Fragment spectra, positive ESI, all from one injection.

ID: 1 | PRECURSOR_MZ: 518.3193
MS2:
518.324 ... 100 = C24H50NNaO7P+ precursor
459.249 ... 36 = C21H41NaO7P+ loss of C3H9N
435.170 ... 13
400.343 ... 12 = C23H46NO4+
358.368 ... 10 = C22H48NO2+
229.003 ... 8
477.218 ... 6
104.108 ... 4 = C5H14NO+
183.042 ... 4
313.275 ... 3 = C19H37O3+
159.065 ... 3 = C7H11O4+
146.982 ... 3 = C2H5NaO4P+
165.031 ... 3
381.299 ... 2
346.277 ... 2
379.105 ... 2
441.316 ... 1
Interpretation: A weak lead: LPC 16:0, C24H50NO7P, [M+Na]+. (p = 0.58). It comes off at 1.6 min.

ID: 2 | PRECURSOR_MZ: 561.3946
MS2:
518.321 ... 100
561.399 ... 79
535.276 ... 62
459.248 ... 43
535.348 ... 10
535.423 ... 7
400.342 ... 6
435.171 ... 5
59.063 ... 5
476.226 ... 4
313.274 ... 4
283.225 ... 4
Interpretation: Ion formula probably C28H58NaO9+. This scan alone may not settle the call. Much of the strong signal is not assigned to this ion. It comes off at 1.6 min.

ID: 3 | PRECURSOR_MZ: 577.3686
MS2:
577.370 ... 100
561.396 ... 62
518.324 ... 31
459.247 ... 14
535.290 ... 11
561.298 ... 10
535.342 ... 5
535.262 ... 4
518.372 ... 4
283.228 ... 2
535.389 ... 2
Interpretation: Ion formula probably C28H58KO9+. Another ion of the same compound would help confirm this. It comes off at 1.6 min.

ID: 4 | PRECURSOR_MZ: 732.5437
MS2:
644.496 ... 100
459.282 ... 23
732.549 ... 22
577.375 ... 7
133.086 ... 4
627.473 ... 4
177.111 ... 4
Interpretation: Ion formula probably C36H78NO13+. It comes off at 1.6 min.

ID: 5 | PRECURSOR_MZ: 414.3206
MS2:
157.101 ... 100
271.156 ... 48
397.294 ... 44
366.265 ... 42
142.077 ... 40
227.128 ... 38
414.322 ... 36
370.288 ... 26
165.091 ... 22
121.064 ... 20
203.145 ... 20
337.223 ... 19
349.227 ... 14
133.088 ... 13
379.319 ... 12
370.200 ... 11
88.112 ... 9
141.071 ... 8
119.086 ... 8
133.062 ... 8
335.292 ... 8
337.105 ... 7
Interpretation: Precursor loses NH3 to 397.294. Candidate ion formulas, none certain: C23H44NO5+ (65% of fragment height). Under C23H44NO5+: assigned ions: 397.294 C23H41O5+, 366.265 C21H36NO4+, 271.156 C14H23O5+, 227.128 C12H19O4+, 165.091 C10H13O2+, 157.101 C12H13+, 121.064 C8H9O+, 119.086 C9H11+. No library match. It comes off at 1.6 min.

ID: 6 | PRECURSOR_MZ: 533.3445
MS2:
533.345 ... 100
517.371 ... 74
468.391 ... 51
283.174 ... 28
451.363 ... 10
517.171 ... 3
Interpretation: Ion formula probably C26H54KO8+. Another ion of the same compound would help confirm this. It comes off at 1.6 min.

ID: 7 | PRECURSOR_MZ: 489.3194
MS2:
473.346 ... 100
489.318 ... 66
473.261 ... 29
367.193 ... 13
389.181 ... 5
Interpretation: Ion formula probably C24H50KO7+. Another ion of the same compound would help confirm this. Much of the strong signal is not assigned to this ion. It comes off at 1.6 min.

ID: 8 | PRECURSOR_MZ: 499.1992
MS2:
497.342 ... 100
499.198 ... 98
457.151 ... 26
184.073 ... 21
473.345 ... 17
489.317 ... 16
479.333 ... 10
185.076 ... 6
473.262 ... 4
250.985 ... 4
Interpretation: Ion formula probably C22H38NaO7P2+. Another ion of the same compound would help confirm this. It comes off at 1.6 min.

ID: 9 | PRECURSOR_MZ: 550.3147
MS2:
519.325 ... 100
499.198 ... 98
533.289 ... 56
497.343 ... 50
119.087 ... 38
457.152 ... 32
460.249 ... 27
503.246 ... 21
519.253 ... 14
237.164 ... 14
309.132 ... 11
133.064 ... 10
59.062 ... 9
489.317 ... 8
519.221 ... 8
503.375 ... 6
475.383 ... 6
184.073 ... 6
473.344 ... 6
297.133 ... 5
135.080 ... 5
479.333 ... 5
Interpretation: Precursor loses NH3 to 533.289. Small ions: 119.087 C9H11+. Formula: undetermined. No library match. It comes off at 1.6 min.

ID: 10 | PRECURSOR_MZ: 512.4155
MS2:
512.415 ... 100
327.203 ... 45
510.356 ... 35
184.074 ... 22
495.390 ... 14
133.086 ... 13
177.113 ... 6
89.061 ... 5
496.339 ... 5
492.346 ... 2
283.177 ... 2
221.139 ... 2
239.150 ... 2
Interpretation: Precursor loses NH3 to 495.390. Small ions: 89.061 C4H9O2+. Formula: undetermined. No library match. It comes off at 1.7 min.

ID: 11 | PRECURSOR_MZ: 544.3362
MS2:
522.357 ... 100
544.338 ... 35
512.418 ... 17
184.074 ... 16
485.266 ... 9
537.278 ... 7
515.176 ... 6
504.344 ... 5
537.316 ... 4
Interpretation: Composition C26H52NNaO7P+; not identified further. Much of the strong signal is not assigned to this ion. It comes off at 1.7 min.

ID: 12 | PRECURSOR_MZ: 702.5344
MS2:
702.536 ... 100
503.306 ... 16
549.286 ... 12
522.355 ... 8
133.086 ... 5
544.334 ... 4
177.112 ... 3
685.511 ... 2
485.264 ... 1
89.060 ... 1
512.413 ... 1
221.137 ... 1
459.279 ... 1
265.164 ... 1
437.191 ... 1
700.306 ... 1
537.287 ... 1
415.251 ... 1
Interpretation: Precursor loses NH3 to 685.511. Small ions: 89.060 C4H9O2+. Formula: undetermined. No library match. It comes off at 1.7 min.

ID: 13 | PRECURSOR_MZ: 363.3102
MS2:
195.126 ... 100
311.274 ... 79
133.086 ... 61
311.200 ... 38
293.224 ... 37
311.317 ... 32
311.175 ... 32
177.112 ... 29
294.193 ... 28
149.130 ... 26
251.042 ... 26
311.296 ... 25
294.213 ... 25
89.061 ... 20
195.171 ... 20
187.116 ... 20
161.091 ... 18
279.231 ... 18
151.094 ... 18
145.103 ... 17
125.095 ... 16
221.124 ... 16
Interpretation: Ion formula probably C20H43O5+. Much of the strong signal is not assigned to this ion. It comes off at 1.7 min.

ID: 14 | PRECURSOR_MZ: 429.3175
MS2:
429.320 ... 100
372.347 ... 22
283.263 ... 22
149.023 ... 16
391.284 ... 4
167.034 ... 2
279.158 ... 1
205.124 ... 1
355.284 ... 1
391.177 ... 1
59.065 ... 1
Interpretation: Composition C22H46NaO6+; not identified further. Another ion of the same compound would help confirm this. It comes off at 1.7 min.

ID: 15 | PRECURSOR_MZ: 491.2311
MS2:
435.170 ... 100 = C19H33O7P2+ loss of C4H8
229.003 ... 55 = C5H11O6P2+
477.216 ... 32 = C22H39O7P2+ loss of CH2
183.041 ... 25
165.031 ... 18 = C5H10O4P+
379.107 ... 13 = C15H25O7P2+
429.320 ... 12
491.234 ... 11 = C23H41O7P2+ precursor
147.021 ... 4
Interpretation: Ion formula probably C23H41O7P2+. (p = 0.59). It comes off at 1.7 min.

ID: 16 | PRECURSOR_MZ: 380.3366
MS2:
195.123 ... 100 = C8H19O5+
363.312 ... 60 = C20H43O5+ loss of NH3
380.339 ... 29 = C20H46NO5+ precursor
133.086 ... 19
89.061 ... 13
177.112 ... 6
102.129 ... 5
151.097 ... 4
Interpretation: [M+NH4]+ of C20H42O5; probably 3,6,9,12-Tetraoxatetracosan-1-ol, CCCCCCCCCCCCOCCOCCOCCOCCO or a near isomer. Class: Organooxygen compounds. (p = 0.79). It comes off at 1.8 min.
Possible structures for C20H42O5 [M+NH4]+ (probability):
  3,6,9,12-Tetraoxatetracosan-1-ol, CCCCCCCCCCCCOCCOCCOCCOCCO, p=0.79
  2-[2-[2-[2-(3-methylundecoxy)ethoxy]ethoxy]ethoxy]ethanol, CCCCCCCCC(C)CCOCCOCCOCCOCCO, p=0.04
  none of these, p=0.17

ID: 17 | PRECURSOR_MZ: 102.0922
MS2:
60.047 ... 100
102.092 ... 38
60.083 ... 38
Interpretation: Ion formula probably C5H12NO+. Much of the strong signal is not assigned to this ion. It comes off at 1.8 min.

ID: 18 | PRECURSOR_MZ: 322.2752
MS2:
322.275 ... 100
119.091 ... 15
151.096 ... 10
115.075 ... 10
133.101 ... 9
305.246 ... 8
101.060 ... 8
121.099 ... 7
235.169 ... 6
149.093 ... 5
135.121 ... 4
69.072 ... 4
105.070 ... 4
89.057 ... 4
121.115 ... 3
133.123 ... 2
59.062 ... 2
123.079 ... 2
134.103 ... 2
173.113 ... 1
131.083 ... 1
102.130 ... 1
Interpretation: Ion formula probably C20H36NO2+. It comes off at 1.8 min.

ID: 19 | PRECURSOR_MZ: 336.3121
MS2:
151.096 ... 100 = C6H15O4+
319.285 ... 20 = C18H39O4+ loss of NH3
322.275 ... 14
89.062 ... 14
336.310 ... 13 = C18H42NO4+ precursor
133.086 ... 7
Interpretation: [M+NH4]+ of C18H38O4; probably Triethylene Glycol Monododecyl Ether, CCCCCCCCCCCCOCCOCCOCCO or a near isomer. Class: Organooxygen compounds. (p = 0.79). It comes off at 1.8 min.
Possible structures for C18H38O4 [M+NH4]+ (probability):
  Triethylene Glycol Monododecyl Ether, CCCCCCCCCCCCOCCOCCOCCO, p=0.79
  2-[2-[2-(10-methylundecoxy)ethoxy]ethoxy]ethanol, CC(C)CCCCCCCCCOCCOCCOCCO, p=0.03
  none of these, p=0.18

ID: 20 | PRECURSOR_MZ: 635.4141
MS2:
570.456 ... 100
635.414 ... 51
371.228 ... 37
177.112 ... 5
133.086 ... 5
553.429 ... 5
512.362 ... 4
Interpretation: Ion formula probably C31H64KO10+. Another ion of the same compound would help confirm this. Much of the strong signal is not assigned to this ion. It comes off at 1.8 min.

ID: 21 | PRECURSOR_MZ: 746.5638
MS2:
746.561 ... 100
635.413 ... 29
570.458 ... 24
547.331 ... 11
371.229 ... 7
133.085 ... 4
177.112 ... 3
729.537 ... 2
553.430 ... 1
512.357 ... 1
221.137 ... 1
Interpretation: Ion formula probably C37H80NO13+. This scan alone may not settle the call. It comes off at 1.8 min.

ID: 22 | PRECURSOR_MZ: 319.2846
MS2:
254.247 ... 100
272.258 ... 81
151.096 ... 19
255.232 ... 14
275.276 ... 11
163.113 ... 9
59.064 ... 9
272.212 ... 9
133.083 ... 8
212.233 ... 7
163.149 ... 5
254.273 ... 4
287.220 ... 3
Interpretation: Ion formula probably C18H39O4+. Another ion of the same compound would help confirm this. It comes off at 1.8 min.

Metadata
Source: Mus musculus
Method: QTOF positive mode
Material: retinal tissue
Genotype: ABCA1/ABCG1 double knockout, macrophage specific (LysM Cre)
Time: 1 year old
Sex: female
Project: Metabolomics Workbench ST000681 - GNPS - Retinal tissue knockout to study efflux of cholesterol (AGCA1/G1 double KO - TY and LysM cre)
